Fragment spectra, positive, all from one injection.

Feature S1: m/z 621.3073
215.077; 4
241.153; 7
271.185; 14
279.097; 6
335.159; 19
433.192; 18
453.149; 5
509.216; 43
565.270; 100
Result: Composition C33H51O7P2+; not identified further. This scan alone may not settle the call. Some main peaks are unassigned, so the spectrum may be mixed. It comes off at 30.2 min.

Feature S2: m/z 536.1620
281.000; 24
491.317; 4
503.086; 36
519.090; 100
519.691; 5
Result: Reads as siloxane background ion. This scan alone may not settle the call. Confidence 0.93. It comes off at 31.0 min.

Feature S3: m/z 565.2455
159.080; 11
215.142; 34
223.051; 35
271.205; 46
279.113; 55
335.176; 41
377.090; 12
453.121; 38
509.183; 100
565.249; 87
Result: Ion formula probably C29H43O7P2+. Confidence 0.58. It comes off at 31.1 min.

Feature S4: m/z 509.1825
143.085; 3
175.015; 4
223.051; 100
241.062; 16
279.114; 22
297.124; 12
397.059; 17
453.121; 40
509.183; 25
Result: Reads as metal adduct ion. Confidence 0.66. It comes off at 30.5 min.

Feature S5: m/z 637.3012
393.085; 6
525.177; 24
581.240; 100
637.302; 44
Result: Ranked ion formulas (unconfirmed): C29H49O15+ (score 0.48, explains 100%). Precursor loses C4H8 to 581.240. It comes off at 30.6 min.

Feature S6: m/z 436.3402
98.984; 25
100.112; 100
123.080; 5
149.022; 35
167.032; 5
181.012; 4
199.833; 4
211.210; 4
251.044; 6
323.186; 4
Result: Small ions: 123.080 C8H11O+, 100.112 C6H14N+. It comes off at 30.1 min.

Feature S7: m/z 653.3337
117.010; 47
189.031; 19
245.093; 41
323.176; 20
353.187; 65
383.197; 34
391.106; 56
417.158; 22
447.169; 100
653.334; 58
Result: Ion formula probably C34H55O8P2+. Confidence 0.57. It comes off at 29.8 min.

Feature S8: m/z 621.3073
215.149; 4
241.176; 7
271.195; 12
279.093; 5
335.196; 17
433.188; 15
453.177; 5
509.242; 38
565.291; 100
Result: Composition C33H51O7P2+; not identified further. This scan alone may not settle the call. It comes off at 31.3 min.

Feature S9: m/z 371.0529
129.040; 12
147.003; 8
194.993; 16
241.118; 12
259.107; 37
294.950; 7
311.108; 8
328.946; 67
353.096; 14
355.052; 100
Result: Reads as metal adduct ion. This scan alone may not settle the call. Confidence 0.76. It comes off at 30.2 min.

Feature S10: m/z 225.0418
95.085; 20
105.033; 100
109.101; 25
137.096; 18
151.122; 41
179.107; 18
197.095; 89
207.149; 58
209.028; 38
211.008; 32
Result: No annotation. It comes off at 29.9 min.

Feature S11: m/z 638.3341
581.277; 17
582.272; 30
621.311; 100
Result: Ion formula probably C33H54NO7P2+. This ion alone may not settle the call. Confidence 0.85. It comes off at 30.3 min.

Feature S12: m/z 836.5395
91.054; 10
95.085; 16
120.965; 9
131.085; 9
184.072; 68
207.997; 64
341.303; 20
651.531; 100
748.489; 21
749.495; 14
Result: Composition C46H79NO10P+; not identified further. Confidence 1.00. It comes off at 31.3 min.

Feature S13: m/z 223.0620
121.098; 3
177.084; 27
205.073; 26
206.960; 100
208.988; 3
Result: Reads as siloxane background ion. This scan alone may not settle the call. Confidence 0.88. It comes off at 29.8 min.

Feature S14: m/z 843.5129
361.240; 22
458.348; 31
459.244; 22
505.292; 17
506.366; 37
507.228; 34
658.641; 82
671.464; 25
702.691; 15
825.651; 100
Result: Ion formula probably C48H76O10P+. This ion alone may not settle the call. Some main peaks are unassigned, so the spectrum may be mixed. It comes off at 30.0 min.

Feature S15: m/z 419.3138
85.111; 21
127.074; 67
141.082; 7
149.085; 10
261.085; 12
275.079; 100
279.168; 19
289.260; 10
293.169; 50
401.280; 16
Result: Composition C26H43O4+; not identified further. This scan alone may not settle the call. Some main peaks are unassigned, so the spectrum may be mixed. It comes off at 31.1 min.

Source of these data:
Organism or sample type: Mus musculus
MS platform: LTQ Orbitrap Velos Pro
Study design: Lipidomics of mouse lung after infection with wild-type or mutant H7N9 influenza virus, compared with mock inoculation. Lungs were collected at 1, 2, 4 and 7 days after infection with about 5 biological replicates per group.
Time: 7 days
Material: lung
Method: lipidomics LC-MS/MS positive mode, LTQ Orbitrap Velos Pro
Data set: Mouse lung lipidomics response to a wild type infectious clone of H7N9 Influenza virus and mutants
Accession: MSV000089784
